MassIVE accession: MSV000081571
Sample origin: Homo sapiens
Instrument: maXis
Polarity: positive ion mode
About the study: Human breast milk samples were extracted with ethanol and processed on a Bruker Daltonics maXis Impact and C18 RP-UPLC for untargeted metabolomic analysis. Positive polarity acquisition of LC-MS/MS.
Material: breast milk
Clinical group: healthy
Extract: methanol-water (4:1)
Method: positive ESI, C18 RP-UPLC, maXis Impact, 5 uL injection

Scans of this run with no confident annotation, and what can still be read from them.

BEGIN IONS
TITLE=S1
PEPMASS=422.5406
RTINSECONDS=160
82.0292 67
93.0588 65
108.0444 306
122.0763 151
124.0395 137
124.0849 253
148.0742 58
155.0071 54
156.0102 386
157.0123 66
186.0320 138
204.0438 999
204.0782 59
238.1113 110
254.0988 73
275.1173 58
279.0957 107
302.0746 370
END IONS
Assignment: Low-mass fragments fit 124.0395 C6H6NO2+, 108.0444 C6H6NO+, 82.0292 C4H4NO+. Formula: undetermined. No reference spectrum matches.

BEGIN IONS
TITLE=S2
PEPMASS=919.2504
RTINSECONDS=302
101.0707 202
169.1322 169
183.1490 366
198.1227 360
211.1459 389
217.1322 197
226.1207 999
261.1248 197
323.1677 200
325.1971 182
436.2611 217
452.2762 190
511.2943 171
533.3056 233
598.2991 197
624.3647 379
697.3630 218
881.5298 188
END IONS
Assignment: Low-mass fragments fit 101.0707 C4H9N2O+. Formula: undetermined. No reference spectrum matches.

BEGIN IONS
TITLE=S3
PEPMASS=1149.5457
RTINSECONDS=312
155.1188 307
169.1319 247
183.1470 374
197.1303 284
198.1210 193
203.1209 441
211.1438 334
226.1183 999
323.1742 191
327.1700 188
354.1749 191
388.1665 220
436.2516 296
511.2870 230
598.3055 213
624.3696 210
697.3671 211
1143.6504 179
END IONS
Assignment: Formula: undetermined. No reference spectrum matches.

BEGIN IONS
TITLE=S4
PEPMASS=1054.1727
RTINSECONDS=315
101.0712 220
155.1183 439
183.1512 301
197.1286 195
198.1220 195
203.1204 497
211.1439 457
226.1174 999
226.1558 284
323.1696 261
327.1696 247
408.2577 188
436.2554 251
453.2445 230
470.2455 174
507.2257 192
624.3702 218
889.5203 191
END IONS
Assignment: Low-mass fragments fit 155.1183 C8H15N2O+, 101.0712 C4H9N2O+. Formula: undetermined. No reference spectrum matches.
